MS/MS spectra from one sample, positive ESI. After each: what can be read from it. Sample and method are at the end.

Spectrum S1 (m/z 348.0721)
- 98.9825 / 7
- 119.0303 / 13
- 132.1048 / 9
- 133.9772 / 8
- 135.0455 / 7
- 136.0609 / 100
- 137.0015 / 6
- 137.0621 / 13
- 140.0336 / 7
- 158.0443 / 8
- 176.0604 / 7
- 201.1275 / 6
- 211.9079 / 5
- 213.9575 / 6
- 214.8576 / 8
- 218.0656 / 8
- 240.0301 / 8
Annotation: [M+H]+ of C10H14N5O7P; a weak lead is 3'-AMP, Nc1ncnc2c1ncn2C1OC(CO)C(OP(=O)(O)O)C1O or something close to it. Class: Purine nucleotides. Confidence 0.55. RT 466 s.
Possible structures for C10H14N5O7P [M+H]+ (probability): 2'-Adenylic acid, Nc1ncnc2c1ncn2C1OC(CO)C(O)C1OP(=O)(O)O 9% | Nc1ncnc2c1ncn2C1OC(CO)C2OP(O)(O)(O)OC21 9% | Nc1ncnc2ncn(C3OC(CO)C(O)C3OP(=O)(O)O)c12 3% | 3'-AMP, Nc1ncnc2c1ncn2C1OC(CO)C(OP(=O)(O)O)C1O 3% | none of these 76%
Annotated peaks: 140.0336 C6H6NO3+ | 158.0443 C6H8NO4+

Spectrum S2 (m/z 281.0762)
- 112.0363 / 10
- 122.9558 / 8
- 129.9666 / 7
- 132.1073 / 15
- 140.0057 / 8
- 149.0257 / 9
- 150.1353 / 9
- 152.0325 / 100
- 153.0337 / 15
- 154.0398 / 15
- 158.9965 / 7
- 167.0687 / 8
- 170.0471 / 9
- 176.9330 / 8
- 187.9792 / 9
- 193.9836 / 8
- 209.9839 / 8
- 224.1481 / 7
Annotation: Ion formula probably C10H14N2NaO6+. Another ion of the same compound would help confirm this. Confidence 0.63. RT 374 s.
Annotated peaks: 112.0363 C3H7NNaO2+ | 152.0325 C5H7NNaO3+

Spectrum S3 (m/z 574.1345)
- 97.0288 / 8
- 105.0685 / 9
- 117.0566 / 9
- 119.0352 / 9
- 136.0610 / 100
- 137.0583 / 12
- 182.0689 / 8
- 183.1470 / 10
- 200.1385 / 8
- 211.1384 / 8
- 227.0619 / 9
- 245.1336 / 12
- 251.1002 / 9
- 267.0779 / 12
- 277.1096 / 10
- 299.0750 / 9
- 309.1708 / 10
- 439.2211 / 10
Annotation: Ion formula probably C19H25N7O12P+. Confidence 0.63. RT 823 s.
Possible structures for C19H24N7O12P [M+H]+ (probability): Nc1ncnc2c1ncn2C1OC(CO)C(OP(=O)(O)OCC2OC(n3ccc(=O)[nH]c3=O)C(O)C2O)C1O 33% | Uridylyladenosine, Nc1ncnc2c1ncn2C1OC(COP(=O)(O)OC2C(CO)OC(n3ccc(=O)[nH]c3=O)C2O)C(O)C1O 7% | Nc1ncnc2c1ncn2C1OC(CC2(n3ccc(=O)[nH]c3=O)OC(COP(=O)(O)O)C(O)C2O)C(O)C1O 4% | Nc1ncnc2c1ncn2C1OC(CC(OP(=O)(O)O)C2OC(n3ccc(=O)[nH]c3=O)C(O)C2O)C(O)C1O 3% | none of these 53%
Annotated peaks: 97.0288 C5H5O2+ | 105.0685 C8H9+

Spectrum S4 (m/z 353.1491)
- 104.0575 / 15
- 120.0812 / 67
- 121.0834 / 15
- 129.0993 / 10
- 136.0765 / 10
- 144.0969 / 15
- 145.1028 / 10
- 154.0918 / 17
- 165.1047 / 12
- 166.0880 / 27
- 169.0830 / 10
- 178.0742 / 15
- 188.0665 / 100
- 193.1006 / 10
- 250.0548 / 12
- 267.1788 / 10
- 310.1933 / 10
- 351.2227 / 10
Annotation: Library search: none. Formula: undetermined. RT 836 s.

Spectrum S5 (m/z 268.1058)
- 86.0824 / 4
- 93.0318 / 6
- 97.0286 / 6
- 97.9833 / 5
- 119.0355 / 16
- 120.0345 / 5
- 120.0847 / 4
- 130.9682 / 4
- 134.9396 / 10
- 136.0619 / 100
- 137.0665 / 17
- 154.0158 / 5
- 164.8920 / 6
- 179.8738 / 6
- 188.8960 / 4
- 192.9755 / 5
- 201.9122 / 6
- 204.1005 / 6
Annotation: Tentatively Adenosine, Nc1ncnc2c1ncn2C1OC(CO)C(O)C1O (C10H13N5O4, [M+H]+). Confidence 0.57. RT 708 s.
Possible structures for C10H13N5O4 [M+H]+ (probability): Adenosine, Nc1ncnc2c1ncn2C1OC(CO)C(O)C1O 57% | none of these 43%
Annotated peaks: 97.0286 C5H5O2+ | 136.0619 C5H6N5+

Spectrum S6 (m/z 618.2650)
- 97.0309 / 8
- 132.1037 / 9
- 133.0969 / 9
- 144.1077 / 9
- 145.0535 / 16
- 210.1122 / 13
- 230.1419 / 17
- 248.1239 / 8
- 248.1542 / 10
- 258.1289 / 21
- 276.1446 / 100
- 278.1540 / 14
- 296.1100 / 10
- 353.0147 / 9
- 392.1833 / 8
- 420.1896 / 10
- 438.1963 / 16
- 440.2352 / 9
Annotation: Ion formula probably C24H44NO17+. Confidence 0.83. RT 800 s.
Annotated peaks: 210.1122 C11H16NO3+ | 258.1289 C19H16N+ | 276.1446 C12H22NO6+ | 278.1540 C19H20NO+ | 420.1896 C18H30NO10+ | 438.1963 C18H32NO11+

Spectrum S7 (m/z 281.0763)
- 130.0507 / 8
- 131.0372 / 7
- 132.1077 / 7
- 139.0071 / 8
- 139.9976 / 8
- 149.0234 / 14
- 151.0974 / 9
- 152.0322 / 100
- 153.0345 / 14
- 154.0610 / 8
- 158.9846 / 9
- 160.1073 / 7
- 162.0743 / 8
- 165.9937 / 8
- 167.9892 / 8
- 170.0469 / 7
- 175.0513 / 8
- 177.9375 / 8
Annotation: Ion formula probably C10H14N2NaO6+. Another ion of the same compound would help confirm this. Confidence 0.54. RT 376 s.
Annotated peaks: 130.0507 C5H8NO3+ | 149.0234 C8H5O3+ | 152.0322 C5H7NNaO3+ | 167.9892 C4H3NNaO5+ | 175.0513 C9H7N2O2+

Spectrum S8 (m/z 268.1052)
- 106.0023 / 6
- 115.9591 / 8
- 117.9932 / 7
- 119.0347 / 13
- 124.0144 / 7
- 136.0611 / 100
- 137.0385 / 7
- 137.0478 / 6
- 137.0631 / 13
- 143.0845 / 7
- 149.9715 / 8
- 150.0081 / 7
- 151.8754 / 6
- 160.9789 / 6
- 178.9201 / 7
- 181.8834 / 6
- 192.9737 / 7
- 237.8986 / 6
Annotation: [M+H]+ of C10H13N5O4; a weak lead is Adenosine, Nc1ncnc2c1ncn2C1OC(CO)C(O)C1O or something close to it. Class: Purine nucleosides. Confidence 0.56. RT 698 s.
Possible structures for C10H13N5O4 [M+H]+ (probability): Adenosine, Nc1ncnc2c1ncn2C1OC(CO)C(O)C1O 26% | none of these 74%
Annotated peaks: 106.0023 C4N3O+ | 124.0144 C4H2N3O2+

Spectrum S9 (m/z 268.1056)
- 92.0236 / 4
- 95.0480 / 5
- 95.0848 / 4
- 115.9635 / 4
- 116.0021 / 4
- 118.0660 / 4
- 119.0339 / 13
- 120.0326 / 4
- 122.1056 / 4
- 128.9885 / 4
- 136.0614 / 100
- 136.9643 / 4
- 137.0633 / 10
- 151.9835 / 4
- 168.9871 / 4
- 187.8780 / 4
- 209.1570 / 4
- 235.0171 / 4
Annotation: [M+H]+ of C10H13N5O4; a weak lead is Adenosine, Nc1ncnc2c1ncn2C1OC(CO)C(O)C1O or something close to it. Confidence 0.57. RT 714 s.
Possible structures for C10H13N5O4 [M+H]+ (probability): Adenosine, Nc1ncnc2c1ncn2C1OC(CO)C(O)C1O 36% | none of these 64%
Annotated peaks: 95.0848 C7H11+ | 136.0614 C5H6N5+

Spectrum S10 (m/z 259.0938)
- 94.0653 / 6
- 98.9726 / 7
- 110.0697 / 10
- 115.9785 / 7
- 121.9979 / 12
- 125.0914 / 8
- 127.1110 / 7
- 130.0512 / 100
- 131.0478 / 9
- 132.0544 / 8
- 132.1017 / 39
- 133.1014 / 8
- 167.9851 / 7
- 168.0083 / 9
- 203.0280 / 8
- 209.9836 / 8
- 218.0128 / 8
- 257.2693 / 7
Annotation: Possibly a dimer of the ion at 130.0512. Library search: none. Ranked ion formulas (unconfirmed): C10H15N2O6+ 0.20. Mass differences fit C5H7NO3 to 130.0512. RT 382 s.

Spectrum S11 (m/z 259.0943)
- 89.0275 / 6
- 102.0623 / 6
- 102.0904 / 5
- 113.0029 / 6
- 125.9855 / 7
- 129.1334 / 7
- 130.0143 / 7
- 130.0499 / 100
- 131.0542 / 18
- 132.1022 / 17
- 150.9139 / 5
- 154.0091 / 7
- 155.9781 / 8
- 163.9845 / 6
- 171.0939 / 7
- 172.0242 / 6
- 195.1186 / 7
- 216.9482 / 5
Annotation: Ion formula probably C10H15N2O6+. Confidence 0.56. RT 380 s.
Annotated peaks: 102.0904 C5H12NO+ | 130.0143 C4H4NO4+ | 130.0499 C5H8NO3+ | 172.0242 C6H6NO5+ (loss of C4H9NO)

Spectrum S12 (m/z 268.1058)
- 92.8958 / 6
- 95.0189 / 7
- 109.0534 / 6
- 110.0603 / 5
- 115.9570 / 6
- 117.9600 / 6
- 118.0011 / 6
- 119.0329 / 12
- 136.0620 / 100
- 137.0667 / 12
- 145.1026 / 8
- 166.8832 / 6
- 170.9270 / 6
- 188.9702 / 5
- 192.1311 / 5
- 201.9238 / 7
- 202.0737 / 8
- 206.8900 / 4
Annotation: Tentatively Adenosine, Nc1ncnc2c1ncn2C1OC(CO)C(O)C1O (C10H13N5O4, [M+H]+). Confidence 0.57. RT 696 s.
Possible structures for C10H13N5O4 [M+H]+ (probability): Adenosine, Nc1ncnc2c1ncn2C1OC(CO)C(O)C1O 57% | none of these 43%
Annotated peaks: 110.0603 C6H8NO+ | 136.0620 C5H6N5+ | 202.0737 C9H8N5O+ (loss of CH6O3)

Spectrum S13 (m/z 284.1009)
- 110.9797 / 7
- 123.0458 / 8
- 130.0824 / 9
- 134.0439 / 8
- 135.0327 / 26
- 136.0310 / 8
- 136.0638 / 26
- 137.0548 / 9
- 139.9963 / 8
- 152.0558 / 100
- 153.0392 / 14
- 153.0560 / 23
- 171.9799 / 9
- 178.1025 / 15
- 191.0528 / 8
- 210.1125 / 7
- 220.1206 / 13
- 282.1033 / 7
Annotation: [M+H]+ of C10H13N5O5; a weak lead is Guanosine, Nc1nc2c(ncn2C2OC(CO)C(O)C2O)c(=O)[nH]1 or something close to it. Confidence 0.51. RT 811 s.
Possible structures for C10H13N5O5 [M+H]+ (probability): Guanosine, Nc1nc2c(ncn2C2OC(CO)C(O)C2O)c(=O)[nH]1 20% | Nc1nc2c(ncn2CC2OC(O)C(O)C2O)c(=O)[nH]1 7% | Crotonoside, Nc1nc(O)nc2c1ncn2C1OC(CO)C(O)C1O 6% | 5-[(2-amino-7H-purin-6-yl)oxymethyl]oxolane-2,3,4-triol, Nc1nc(OCC2OC(O)C(O)C2O)c2[nH]cnc2n1 4% | Nc1nc2c(ncn2C2(O)C(O)COC2CO)c(=O)[nH]1 3% | none of these 60%
Annotated peaks: 134.0439 C4H8NO4+ | 137.0548 C3H9N2O4+ | 153.0392 C5H5N4O2+

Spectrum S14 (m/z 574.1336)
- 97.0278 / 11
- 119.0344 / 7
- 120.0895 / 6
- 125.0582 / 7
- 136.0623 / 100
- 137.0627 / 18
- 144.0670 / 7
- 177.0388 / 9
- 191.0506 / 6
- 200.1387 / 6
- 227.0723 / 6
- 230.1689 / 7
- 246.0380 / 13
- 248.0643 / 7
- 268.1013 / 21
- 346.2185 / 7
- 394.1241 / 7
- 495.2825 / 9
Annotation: Ion formula probably C19H25N7O12P+. Confidence 0.59. RT 818 s.
Possible structures for C19H24N7O12P [M+H]+ (probability): Nc1ncnc2c1ncn2C1OC(CO)C(OP(=O)(O)OCC2OC(n3ccc(=O)[nH]c3=O)C(O)C2O)C1O 21% | Uridylyladenosine, Nc1ncnc2c1ncn2C1OC(COP(=O)(O)OC2C(CO)OC(n3ccc(=O)[nH]c3=O)C2O)C(O)C1O 9% | Nc1ncnc2c1ncn2C1OC(COP(=O)(O)OC2C(O)C(CO)OC2n2ccc(O)nc2=O)C(O)C1O 5% | Nc1ncnc2c1ncn2C1OC(CC2(n3ccc(=O)[nH]c3=O)OC(COP(=O)(O)O)C(O)C2O)C(O)C1O 4% | Nc1ncnc2c1ncn2C1OC(CC(OP(=O)(O)O)C2OC(n3ccc(=O)[nH]c3=O)C(O)C2O)C(O)C1O 3% | none of these 58%
Annotated peaks: 97.0278 C5H5O2+ | 177.0388 C6H9O6+

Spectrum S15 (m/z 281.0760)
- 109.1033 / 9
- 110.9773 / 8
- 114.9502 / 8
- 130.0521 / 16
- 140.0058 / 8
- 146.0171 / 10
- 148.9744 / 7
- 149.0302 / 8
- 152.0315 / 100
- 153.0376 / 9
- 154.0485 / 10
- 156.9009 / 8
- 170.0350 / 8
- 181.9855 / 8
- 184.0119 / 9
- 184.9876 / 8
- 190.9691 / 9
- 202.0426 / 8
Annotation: Ion formula probably C10H14N2NaO6+. Another ion of the same compound would help confirm this. Confidence 0.56. RT 377 s.
Annotated peaks: 152.0315 C5H7NNaO3+

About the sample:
Species: Pseudomonas aeruginosa
Instrument: maXis
Preparation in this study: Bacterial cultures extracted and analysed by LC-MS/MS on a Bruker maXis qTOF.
Sample metadata: strain: PAO1 phzF2 transposon mutant; genotype: phzF2 transposon insertion mutant
Data set: Paeruginosa PAO1 - PhzF2 metabolomics
